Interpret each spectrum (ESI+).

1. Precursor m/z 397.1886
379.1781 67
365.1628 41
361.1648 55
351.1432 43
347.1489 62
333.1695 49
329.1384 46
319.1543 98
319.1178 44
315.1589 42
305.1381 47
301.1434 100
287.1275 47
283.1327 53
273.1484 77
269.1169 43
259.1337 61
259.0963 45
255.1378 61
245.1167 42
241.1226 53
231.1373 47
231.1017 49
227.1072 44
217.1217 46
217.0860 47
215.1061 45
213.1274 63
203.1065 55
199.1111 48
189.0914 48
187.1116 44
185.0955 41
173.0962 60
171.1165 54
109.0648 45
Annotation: Reads as calcium adduct ion (CaC16H36NO5Cl+). Estimated probability 0.63. RT = 271 s

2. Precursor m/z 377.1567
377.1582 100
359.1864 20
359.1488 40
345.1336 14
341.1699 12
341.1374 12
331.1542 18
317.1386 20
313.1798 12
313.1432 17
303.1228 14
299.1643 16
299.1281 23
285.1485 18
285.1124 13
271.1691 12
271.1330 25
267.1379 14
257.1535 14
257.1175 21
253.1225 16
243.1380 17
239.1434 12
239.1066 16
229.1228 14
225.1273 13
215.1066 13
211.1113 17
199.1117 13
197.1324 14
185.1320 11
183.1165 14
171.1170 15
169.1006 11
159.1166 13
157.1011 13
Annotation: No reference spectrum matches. No confident formula. Low-mass fragments fit 171.1170 C13H15+, 169.1006 C13H13+, 159.1166 C12H15+, 157.1011 C12H13+. RT = 277 s

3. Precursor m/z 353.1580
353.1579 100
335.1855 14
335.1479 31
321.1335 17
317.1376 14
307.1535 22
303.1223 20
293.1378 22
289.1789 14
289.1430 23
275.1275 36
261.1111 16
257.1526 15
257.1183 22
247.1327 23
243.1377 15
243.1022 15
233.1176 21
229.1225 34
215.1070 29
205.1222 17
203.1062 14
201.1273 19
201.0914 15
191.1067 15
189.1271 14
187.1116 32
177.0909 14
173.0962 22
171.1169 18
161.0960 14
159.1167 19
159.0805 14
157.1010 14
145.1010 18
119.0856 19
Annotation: C18H25O7+; most likely C18H24O7 as [M+H]+. No structure assigned. Estimated probability 0.90. RT = 275 s.
Peak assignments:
  m/z 119.0856 C9H11+
  m/z 145.1010 C11H13+
  m/z 157.1010 C12H13+
  m/z 159.0805 C11H11O+
  m/z 159.1167 C12H15+
  m/z 161.0960 C11H13O+
  m/z 171.1169 C13H15+
  m/z 173.0962 C12H13O+
  m/z 177.0909 C11H13O2+
  m/z 187.1116 C13H15O+
  m/z 189.1271 C13H17O+
  m/z 191.1067 C12H15O2+
  m/z 201.0914 C13H13O2+
  m/z 201.1273 C14H17O+
  m/z 203.1062 C13H15O2+
  m/z 205.1222 C13H17O2+
  m/z 215.1070 C14H15O2+
  m/z 229.1225 C15H17O2+
  m/z 233.1176 C14H17O3+
  m/z 243.1022 C15H15O3+
  m/z 243.1377 C16H19O2+
  m/z 247.1327 C15H19O3+
  m/z 257.1183 C16H17O3+ (C2H8O4 lost)
  m/z 257.1526 C17H21O2+ (CH4O5 lost)
  m/z 261.1111 C15H17O4+ (C3H8O3 lost)
  m/z 275.1275 C16H19O4+ (C2H6O3 lost)
  m/z 289.1430 C17H21O4+ (CH2O2 + H2O lost)
  m/z 293.1378 C16H21O5+ (C2H4O2 lost)
  m/z 303.1223 C17H19O5+ (CH6O2 lost)
  m/z 307.1535 C17H23O5+ (CH2O2 lost)
  m/z 317.1376 C18H21O5+ (2 H2O lost)
  m/z 321.1335 C17H21O6+ (CH4O lost)
  m/z 335.1479 C18H23O6+ (H2O lost)
  m/z 353.1579 C18H25O7+ (precursor)

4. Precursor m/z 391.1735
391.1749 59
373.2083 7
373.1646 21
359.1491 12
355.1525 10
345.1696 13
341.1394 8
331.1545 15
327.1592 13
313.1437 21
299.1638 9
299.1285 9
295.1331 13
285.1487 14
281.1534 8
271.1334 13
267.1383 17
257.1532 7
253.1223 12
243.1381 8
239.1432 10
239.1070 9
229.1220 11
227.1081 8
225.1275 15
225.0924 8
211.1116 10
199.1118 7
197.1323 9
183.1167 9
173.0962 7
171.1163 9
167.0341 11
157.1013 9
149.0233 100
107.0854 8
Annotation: C21H27O7+; most likely C21H26O7 as [M+H]+. No structure assigned. This scan alone may not settle the call. Estimated probability 0.71. RT = 275 s.
Peak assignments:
  m/z 107.0854 C8H11+
  m/z 149.0233 C8H5O3+
  m/z 157.1013 C12H13+
  m/z 167.0341 C8H7O4+
  m/z 171.1163 C13H15+
  m/z 173.0962 C12H13O+
  m/z 183.1167 C14H15+
  m/z 197.1323 C15H17+
  m/z 199.1118 C14H15O+
  m/z 211.1116 C15H15O+
  m/z 225.1275 C16H17O+
  m/z 229.1220 C15H17O2+
  m/z 239.1070 C16H15O2+
  m/z 239.1432 C17H19O+
  m/z 243.1381 C16H19O2+
  m/z 253.1223 C17H17O2+
  m/z 257.1532 C17H21O2+
  m/z 267.1383 C18H19O2+
  m/z 271.1334 C17H19O3+
  m/z 281.1534 C19H21O2+
  m/z 285.1487 C18H21O3+
  m/z 295.1331 C19H19O3+ (C2H8O4 lost)
  m/z 299.1285 C18H19O4+ (C3H8O3 lost)
  m/z 299.1638 C19H23O3+ (C2H4O4 lost)
  m/z 313.1437 C19H21O4+ (C2H6O3 lost)
  m/z 327.1592 C20H23O4+ (CH2O2 + H2O lost)
  m/z 331.1545 C19H23O5+ (C2H4O2 lost)
  m/z 341.1394 C20H21O5+ (CH6O2 lost)
  m/z 345.1696 C20H25O5+ (CH2O2 lost)
  m/z 355.1525 C21H23O5+ (2 H2O lost)
  m/z 359.1491 C20H23O6+ (CH4O lost)
  m/z 373.1646 C21H25O6+ (H2O lost)
  m/z 391.1749 C21H27O7+ (precursor)

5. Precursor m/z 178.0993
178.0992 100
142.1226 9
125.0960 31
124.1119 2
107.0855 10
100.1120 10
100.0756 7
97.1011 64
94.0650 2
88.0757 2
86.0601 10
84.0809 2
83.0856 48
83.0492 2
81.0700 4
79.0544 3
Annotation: [M+H]+ of C8H16ClNO; best candidate, uncertain: 8-chlorooctanamide, NC(=O)CCCCCCCCl. Likely class: Fatty Acyls. Estimated probability 0.64. RT = 270 s.
Possible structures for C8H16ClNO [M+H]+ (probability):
  8-chlorooctanamide, NC(=O)CCCCCCCCl, p=0.64
  not listed, p=0.36
Peak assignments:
  m/z 79.0544 C6H7+ (C2H10ClNO lost)
  m/z 81.0700 C6H9+ (C2H8ClNO lost)
  m/z 83.0856 C6H11+ (C2H6ClNO lost)
  m/z 86.0601 C4H8NO+ (C4H9Cl lost)
  m/z 97.1011 C7H13+ (CH4ClNO lost)
  m/z 100.0756 C5H10NO+ (C3H7Cl lost)
  m/z 100.1120 C6H14N+ (C2H3ClO lost)
  m/z 142.1226 C8H16NO+ (HCl lost)
  m/z 178.0992 C8H17ClNO+ (precursor)

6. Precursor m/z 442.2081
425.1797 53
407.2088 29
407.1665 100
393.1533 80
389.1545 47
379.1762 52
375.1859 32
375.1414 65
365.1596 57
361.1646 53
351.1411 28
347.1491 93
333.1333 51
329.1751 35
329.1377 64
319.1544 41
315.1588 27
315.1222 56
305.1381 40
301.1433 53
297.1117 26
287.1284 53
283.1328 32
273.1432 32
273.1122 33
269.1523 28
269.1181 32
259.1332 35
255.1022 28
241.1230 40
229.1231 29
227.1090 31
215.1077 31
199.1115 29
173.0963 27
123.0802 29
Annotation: C21H32NO9+; most likely C21H28O9 as [M+NH4]+. No structure assigned. Estimated probability 0.96. RT = 283 s.
Peak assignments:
  m/z 123.0802 C8H11O+
  m/z 173.0963 C12H13O+
  m/z 199.1115 C14H15O+
  m/z 215.1077 C14H15O2+
  m/z 229.1231 C15H17O2+
  m/z 241.1230 C16H17O2+
  m/z 259.1332 C16H19O3+
  m/z 283.1328 C18H19O3+
  m/z 297.1117 C18H17O4+
  m/z 301.1433 C18H21O4+
  m/z 305.1381 C17H21O5+
  m/z 315.1222 C18H19O5+
  m/z 315.1588 C19H23O4+
  m/z 319.1544 C18H23O5+
  m/z 329.1377 C19H21O5+
  m/z 329.1751 C20H25O4+
  m/z 333.1333 C18H21O6+
  m/z 347.1491 C19H23O6+ (C2H9NO3 lost)
  m/z 361.1646 C20H25O6+ (CH7NO3 lost)
  m/z 365.1596 C19H25O7+ (C2H7NO2 lost)
  m/z 379.1762 C20H27O7+ (CH5NO2 lost)
  m/z 393.1533 C20H25O8+ (CH7NO lost)
  m/z 425.1797 C21H29O9+ (NH3 lost)

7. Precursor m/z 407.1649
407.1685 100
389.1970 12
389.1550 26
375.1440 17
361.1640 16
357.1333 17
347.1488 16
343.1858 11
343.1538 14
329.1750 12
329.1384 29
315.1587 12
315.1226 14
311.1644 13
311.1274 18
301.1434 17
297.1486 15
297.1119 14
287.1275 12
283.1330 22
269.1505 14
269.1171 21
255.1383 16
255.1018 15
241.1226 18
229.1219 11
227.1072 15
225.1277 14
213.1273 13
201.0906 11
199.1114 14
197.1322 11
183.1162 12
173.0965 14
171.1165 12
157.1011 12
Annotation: Reads as calcium adduct ion (CaC16H33NO6S+). Estimated probability 0.69. RT = 275 s

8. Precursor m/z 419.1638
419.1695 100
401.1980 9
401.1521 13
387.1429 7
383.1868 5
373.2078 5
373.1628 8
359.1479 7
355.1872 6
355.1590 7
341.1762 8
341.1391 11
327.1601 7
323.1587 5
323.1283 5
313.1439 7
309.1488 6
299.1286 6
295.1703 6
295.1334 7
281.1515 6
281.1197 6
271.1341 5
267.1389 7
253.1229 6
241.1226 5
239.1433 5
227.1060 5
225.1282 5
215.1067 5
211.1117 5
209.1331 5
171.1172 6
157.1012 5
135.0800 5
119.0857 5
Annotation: Reads as calcium adduct ion (CaC17H33NO6S+). Estimated probability 0.62. RT = 272 s

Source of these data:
Source given for the study: environmental samples
MS platform: Q Exactive
Preparation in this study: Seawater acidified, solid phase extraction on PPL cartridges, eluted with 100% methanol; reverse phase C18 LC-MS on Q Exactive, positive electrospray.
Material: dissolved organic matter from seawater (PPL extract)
Extract: solid phase extraction (PPL), methanol
Method: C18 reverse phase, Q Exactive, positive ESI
Dataset: Lab ETNP 2017 and 2018
Tags: DOM, marine metabolomes
